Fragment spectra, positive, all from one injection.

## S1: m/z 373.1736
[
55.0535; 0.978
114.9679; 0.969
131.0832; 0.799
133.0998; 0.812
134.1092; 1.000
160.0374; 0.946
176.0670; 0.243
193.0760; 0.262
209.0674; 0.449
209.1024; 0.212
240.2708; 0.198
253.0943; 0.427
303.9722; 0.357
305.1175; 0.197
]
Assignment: Fragments with one fitting formula: 55.0535 C4H7+. It comes off at 106 s.

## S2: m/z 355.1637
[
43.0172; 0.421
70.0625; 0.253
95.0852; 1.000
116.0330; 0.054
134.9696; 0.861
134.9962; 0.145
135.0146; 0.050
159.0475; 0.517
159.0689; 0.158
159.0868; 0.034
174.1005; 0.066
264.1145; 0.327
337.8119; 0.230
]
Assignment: Fragments with one fitting formula: 116.0330 C4H6NO3+, 95.0852 C7H11+, 43.0172 C2H3O+. It comes off at 108 s.

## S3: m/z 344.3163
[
45.0330; 0.046 C2H5O+
57.0690; 0.143 C4H9+
74.0597; 0.156 C3H8NO+
85.1000; 0.052 C6H13+
88.0754; 0.297 C4H10NO+
98.0679; 0.039
116.0722; 0.044
134.0805; 0.183 C5H12NO3+
176.0679; 0.039
230.0963; 0.038
284.2940; 1.000 C18H38NO+
288.2870; 0.028
313.1140; 0.030
344.3155; 0.879 C20H42NO3+ precursor
]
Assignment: C20H42NO3+; most likely C20H41NO3 as [M+H]+. No structure assigned. (p = 0.89). It comes off at 110 s.

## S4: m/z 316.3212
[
43.0532; 0.013 C3H7+
44.0487; 0.031 C2H6N+
57.0688; 0.015 C4H9+
70.0644; 0.034 C4H8N+
71.0851; 0.034 C5H11+
85.0997; 0.014
88.0748; 0.116 C4H10NO+
102.0899; 0.019
106.0860; 0.194 C4H12NO2+
187.1496; 0.009
272.2931; 0.013 C17H38NO+
298.3101; 0.048 C19H40NO+
307.1081; 0.009
316.3211; 1.000 C19H42NO2+ precursor
]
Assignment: The ion is C19H42NO2+. A better scan would help confirm this. (p = 0.94). It comes off at 112 s.
Chance of each structure: 43% 2-[2-hydroxyethyl(pentadecyl)amino]ethanol, CCCCCCCCCCCCCCCN(CCO)CCO as [M+H]+; 3% FA 19:0, CCCCCCCCCCCCCCCCCCC(=O)O as [M+NH4]+; 54% something else

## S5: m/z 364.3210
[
41.0372; 0.190
55.0535; 0.405 C4H7+
57.0690; 0.148 C4H9+
60.0801; 0.162 C3H10N+
65.0385; 0.136 C5H5+
67.0535; 1.000 C5H7+
69.0692; 0.307 C5H9+
79.0540; 0.553 C6H7+
81.0692; 0.632 C6H9+
83.0850; 0.137 C6H11+
91.0534; 0.151 C7H7+
93.0707; 0.226 C7H9+
95.0840; 0.130
109.1003; 0.208 C8H13+
]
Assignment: C23H42NO2+; most likely C23H42NO2 as [M]+. No structure assigned. (p = 0.90). It comes off at 113 s.

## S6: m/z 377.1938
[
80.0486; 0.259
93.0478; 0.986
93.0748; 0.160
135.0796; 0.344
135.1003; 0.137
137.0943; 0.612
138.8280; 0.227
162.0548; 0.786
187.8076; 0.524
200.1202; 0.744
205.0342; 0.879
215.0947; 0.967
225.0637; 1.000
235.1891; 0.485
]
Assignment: Fragments with one fitting formula: 135.1003 C6H15O3+. It comes off at 113 s.

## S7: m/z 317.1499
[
57.0332; 0.047 C3H5O+
106.0861; 0.044 C4H12NO2+
120.0435; 0.041 C7H6NO+
200.0934; 0.052
212.1056; 0.059 C14H14NO+
228.0864; 0.059
229.0974; 0.147 C13H13N2O2+
229.1333; 0.529 C14H17N2O+
242.1045; 0.192 C14H14N2O2+•
243.1118; 0.091 C14H15N2O2+
257.1282; 1.000 C15H17N2O2+
284.1166; 0.088
285.1214; 0.047 C16H17N2O3+
299.3145; 0.062
]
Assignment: C17H21N2O4+; most likely C17H20N2O4 as [M+H]+. No structure assigned. (p = 0.83). It comes off at 116 s.

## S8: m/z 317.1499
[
57.0688; 0.681 C4H9+
65.0378; 0.405 C5H5+
67.0537; 0.831 C5H7+
154.0732; 0.339 C7H10N2O2+•
168.0891; 0.310 C8H12N2O2+•
172.0981; 0.312 C11H12N2+•
185.0791; 0.340 C9H13O4+
185.1069; 0.589 C12H13N2+
199.0870; 0.784 C12H11N2O+
201.1376; 0.893 C13H17N2+
213.1025; 0.585 C13H13N2O+
214.1094; 1.000 C13H14N2O+•
224.0921; 0.305 C11H14NO4+
241.0949; 0.593 C14H13N2O2+
]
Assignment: Ion formula probably C17H21N2O4+. (p = 0.58). It comes off at 116 s.

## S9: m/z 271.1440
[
167.0582; 0.160
184.0983; 0.188 C12H12N2+•
185.1048; 0.170
195.0913; 0.323 C13H11N2+
197.0721; 0.177
198.0789; 1.000 C12H10N2O+•
212.0956; 0.208 C13H12N2O+•
213.0638; 0.165 C12H9N2O2+
213.1012; 0.412 C13H13N2O+
223.0853; 0.199 C14H11N2O+
225.0634; 0.152
226.0724; 0.240
227.1150; 0.185
241.0975; 0.196 C14H13N2O2+
]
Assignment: Ion formula probably C16H19N2O2+. (p = 0.63). It comes off at 118 s.

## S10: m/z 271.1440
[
67.0531; 0.063 C5H7+
146.9712; 0.098
178.0650; 0.063 C13H8N+
197.0709; 0.092 C12H9N2O+
202.0851; 0.107 C12H12NO2+
211.1211; 0.077 C14H15N2+
212.1070; 0.099 C14H14NO+
226.1227; 0.072 C15H16NO+
227.1189; 0.071 C14H15N2O+
240.1257; 0.107 C15H16N2O+•
241.0979; 1.000 C14H13N2O2+
255.1126; 0.142 C15H15N2O2+
256.1190; 0.459 C15H16N2O2+•
271.1452; 0.160 C16H19N2O2+ precursor
]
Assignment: Ion formula probably C16H19N2O2+. (p = 0.63). It comes off at 119 s.

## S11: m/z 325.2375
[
81.0692; 0.139 C6H9+
99.0803; 0.107 C6H11O+
109.1011; 0.177 C8H13+
121.1010; 0.214 C9H13+
123.1165; 0.107 C9H15+
133.1011; 0.111 C10H13+
135.1169; 0.309 C10H15+
149.1324; 0.260 C11H17+
159.1160; 0.112 C12H15+
205.1949; 0.176 C15H25+
215.1792; 0.712 C16H23+
233.1903; 1.000 C16H25O+
307.2264; 0.133 C19H31O3+
325.2376; 0.392 C19H33O4+ precursor
]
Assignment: Probably MG 16:3, C19H32O4, as [M+H]+. (p = 0.86). It comes off at 121 s.

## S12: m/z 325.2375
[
67.0536; 0.612 C5H7+
79.0538; 0.341 C6H7+
81.0694; 0.687 C6H9+
93.0696; 0.611 C7H9+
95.0851; 0.794 C7H11+
107.0854; 0.650 C8H11+
109.1009; 0.430 C8H13+
121.1011; 0.623 C9H13+
133.1012; 0.327 C10H13+
135.1169; 0.978 C10H15+
145.1010; 0.462 C11H13+
149.1318; 0.528 C11H17+
215.1791; 1.000 C16H23+
233.1895; 0.735 C16H25O+
]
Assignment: Probably MG 16:3, C19H32O4, as [M+H]+. (p = 0.86). It comes off at 121 s.

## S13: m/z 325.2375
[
67.0536; 0.465 C5H7+
81.0696; 0.787 C6H9+
93.0693; 0.652 C7H9+
95.0854; 0.478 C7H11+
107.0853; 0.474 C8H11+
109.1004; 0.616 C8H13+
121.1010; 1.000 C9H13+
131.0852; 0.623 C10H11+
135.1159; 0.854 C10H15+
145.1005; 0.385 C11H13+
149.1326; 0.416 C11H17+
159.1156; 0.390 C12H15+
215.1789; 0.682 C16H23+
233.1899; 0.415 C16H25O+
]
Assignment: Probably MG 16:3, C19H32O4, as [M+H]+. (p = 0.85). It comes off at 123 s.

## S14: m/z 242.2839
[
57.0701; 0.157 C4H9+
57.0847; 0.028
71.0861; 0.100 C5H11+
85.0988; 0.011
113.0587; 0.078
200.9970; 0.037
201.9535; 0.015
242.2842; 1.000 C16H36N+ precursor
]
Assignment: The ion is C16H36N+. A better scan would help confirm this. (p = 0.98). It comes off at 125 s.

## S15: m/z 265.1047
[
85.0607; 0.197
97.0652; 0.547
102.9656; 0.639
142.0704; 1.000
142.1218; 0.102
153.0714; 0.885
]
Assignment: Ion formula probably C12H18NaO5+. A better scan would help confirm this. Much of the strong signal is not assigned to this ion. It comes off at 126 s.

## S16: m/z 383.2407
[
43.0171; 0.691 C2H3O+
43.0419; 0.027
69.0691; 1.000 C5H9+
150.9467; 1.000
150.9949; 0.096
]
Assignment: The ion is C19H36NaO6+. This ion alone may not settle the call. (p = 0.97). It comes off at 127 s.

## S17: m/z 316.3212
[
42.0333; 0.106 C2H4N+
43.0538; 0.838 C3H7+
45.0325; 0.324 C2H5O+
57.0694; 0.661 C4H9+
62.0592; 0.337 C2H8NO+
70.0652; 0.485 C4H8N+
70.0883; 0.051
71.0854; 0.541 C5H11+
83.0838; 0.220
88.0742; 1.000
88.1088; 0.043
88.1235; 0.036
130.0831; 0.037
252.1206; 0.077
]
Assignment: C19H42NO2+; most likely C19H41NO2 as [M+H]+. No structure assigned. (p = 0.90). It comes off at 130 s.
Chance of each structure for C19H41NO2 [M+H]+: 44% 2-[2-hydroxyethyl(pentadecyl)amino]ethanol, CCCCCCCCCCCCCCCN(CCO)CCO; 4% 2-[2-hydroxyethyl(13-methyltetradecyl)amino]ethanol, CC(C)CCCCCCCCCCCCN(CCO)CCO; 52% something else

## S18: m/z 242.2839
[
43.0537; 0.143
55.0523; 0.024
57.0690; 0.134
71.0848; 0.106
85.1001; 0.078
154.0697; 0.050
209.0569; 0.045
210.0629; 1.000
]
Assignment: The ion is C16H36N+. Much of the strong signal is not assigned to this ion. It comes off at 131 s.

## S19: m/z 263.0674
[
61.0712; 0.008
83.0494; 0.112 C5H7O+
90.9627; 0.009
192.1360; 0.023
222.9556; 0.006
223.9427; 0.012
233.0306; 0.016
233.0676; 0.012
263.0669; 1.000 C15H12NaO3+ precursor
]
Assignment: Tentatively Methyl 2-benzoylbenzoate, COC(=O)c1ccccc1C(=O)c1ccccc1 (C15H12O3, [M+Na]+). A better scan would help confirm this. (p = 0.55). It comes off at 133 s.
Chance of each structure for C15H12O3 [M+Na]+: 55% Methyl 2-benzoylbenzoate, COC(=O)c1ccccc1C(=O)c1ccccc1; 45% something else

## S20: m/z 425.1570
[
81.0703; 0.831 C6H9+
105.0690; 1.000 C8H9+
108.0798; 0.093
119.0816; 0.177
137.0273; 0.183
150.9483; 0.263
241.1280; 0.593
241.1555; 0.127 C15H22NaO+
312.1220; 0.094
318.1207; 0.847 C19H19NaO3+•
318.1541; 0.135
326.3727; 0.127
346.0906; 0.246
408.2490; 0.077
]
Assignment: Ion formula probably C22H26NaO7+. A better scan would help confirm this. (p = 0.82). It comes off at 138 s.

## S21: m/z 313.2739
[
43.0537; 0.649 C3H7+
57.0327; 1.000 C3H5O+
57.0700; 0.735 C4H9+
65.0374; 0.295 C5H5+
71.0843; 0.286 C5H11+
75.0437; 0.181 C3H7O2+
83.0844; 0.292 C6H11+
101.0601; 0.435 C5H9O2+
111.0792; 0.196 C7H11O+
209.0835; 0.307
269.1277; 0.080
297.2917; 0.316
302.7560; 0.094
313.2761; 0.327 C19H37O3+ precursor
]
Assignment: Ion formula probably C19H37O3+. (p = 0.79). It comes off at 140 s.

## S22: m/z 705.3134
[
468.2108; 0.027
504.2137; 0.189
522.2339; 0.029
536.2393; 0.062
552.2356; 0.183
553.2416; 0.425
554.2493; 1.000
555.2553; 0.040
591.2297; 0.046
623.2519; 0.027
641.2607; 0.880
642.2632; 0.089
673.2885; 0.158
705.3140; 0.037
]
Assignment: Precursor loses CH4O to 673.2885. Tentative formulas, best first: C38H49N4O5S2+ (score 0.20, explains 95%). It comes off at 142 s.

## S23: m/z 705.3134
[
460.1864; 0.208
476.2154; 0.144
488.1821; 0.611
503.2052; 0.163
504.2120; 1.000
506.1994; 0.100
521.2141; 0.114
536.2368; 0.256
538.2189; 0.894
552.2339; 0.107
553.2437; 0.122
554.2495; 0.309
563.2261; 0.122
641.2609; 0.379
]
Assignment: Tentative formulas, best first: C38H49N4O5S2+ (score 0.25, explains 100%). It comes off at 142 s.

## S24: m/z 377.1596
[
83.0488; 1.000 C5H7O+
185.0947; 0.148 C13H13O+
187.1119; 0.100 C13H15O+
205.0839; 0.113
215.1066; 0.216 C14H15O2+
229.0743; 0.122
233.1124; 0.176
241.0856; 0.098 C15H13O3+
259.0975; 0.298 C15H15O4+
266.1469; 0.141
277.1086; 0.180
333.1319; 0.099 C18H21O6+
357.3807; 0.127
377.1555; 0.168 C20H25O7+ precursor
]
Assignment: C20H25O7+; most likely C20H24O7 as [M+H]+. No structure assigned. (p = 0.86). It comes off at 142 s.
Chance of each structure for C20H26O8 [M+H-H2O]+: 15% Niveusin a, C=C1C(=O)OC2C=C(CO)C3(O)CC(O)C(C)(CC(OC(=O)C(C)=CC)C12)O3; 85% something else

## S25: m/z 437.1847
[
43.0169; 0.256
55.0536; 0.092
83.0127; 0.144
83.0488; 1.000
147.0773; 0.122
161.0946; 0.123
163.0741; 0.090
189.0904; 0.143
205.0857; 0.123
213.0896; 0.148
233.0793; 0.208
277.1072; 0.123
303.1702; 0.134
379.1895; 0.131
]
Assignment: Fragments with one fitting formula: 83.0127 C4H3O2+, 55.0536 C4H7+, 43.0169 C2H3O+. Tentative formulas, best first: C20H29N4O5S+ (score 0.08, explains 96%). It comes off at 143 s.

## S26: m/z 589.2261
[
43.0172; 0.341 C2H3O+
43.0532; 0.256 C3H7+
55.0543; 0.365 C4H7+
83.0494; 0.494 C5H7O+
129.0664; 0.268
158.9969; 0.202
159.1164; 0.396 C12H15+
161.0960; 0.998 C11H13O+
189.0909; 1.000 C12H13O2+
193.0619; 0.292 C12H10NaO+
203.1015; 0.202
210.0640; 0.268 C12H11NaO2+•
231.0994; 0.361
277.1048; 0.308
]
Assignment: C28H38NaO12+; most likely C28H38O12 as [M+Na]+. No structure assigned. This ion alone may not settle the call. (p = 0.83). It comes off at 144 s.

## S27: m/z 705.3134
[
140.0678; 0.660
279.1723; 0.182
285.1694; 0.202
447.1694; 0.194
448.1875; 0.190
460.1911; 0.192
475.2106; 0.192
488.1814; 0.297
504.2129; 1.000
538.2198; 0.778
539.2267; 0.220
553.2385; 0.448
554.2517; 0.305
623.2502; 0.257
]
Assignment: Tentative formulas, best first: C38H49N4O5S2+ (score 0.25, explains 100%). It comes off at 145 s.

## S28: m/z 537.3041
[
81.0687; 0.110 C6H9+
81.1139; 0.009
169.0988; 0.030
185.0384; 0.062
185.0935; 0.005 C11H14NaO+
188.1518; 0.111
188.2021; 0.007
259.0800; 0.027
259.2241; 0.018
430.6888; 0.009
535.1613; 0.036
537.3002; 1.000 C27H46NaO9+ precursor
]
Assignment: Ion formula probably C27H46NaO9+. A better scan would help confirm this. (p = 0.77). It comes off at 147 s.

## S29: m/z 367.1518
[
43.0178; 1.000 C2H3O+
45.0333; 0.165 C2H5O+
55.0547; 0.316 C4H7+
70.9790; 0.209
89.0592; 0.685
93.0713; 0.474
105.0682; 0.461
119.0838; 0.106
133.0653; 0.307 C9H9O+
137.0594; 0.138 C8H9O2+
151.0746; 0.475 C9H11O2+
174.9913; 0.145
217.0870; 0.123 C13H13O3+
217.8645; 0.341
]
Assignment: Ion formula probably C20H24NaO5+. A better scan would help confirm this. (p = 0.77). It comes off at 147 s.

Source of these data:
Organism: Thapsia garganica
Preparation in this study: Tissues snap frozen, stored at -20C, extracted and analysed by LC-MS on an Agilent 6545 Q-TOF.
Data set: Thapsia Chemical Defense
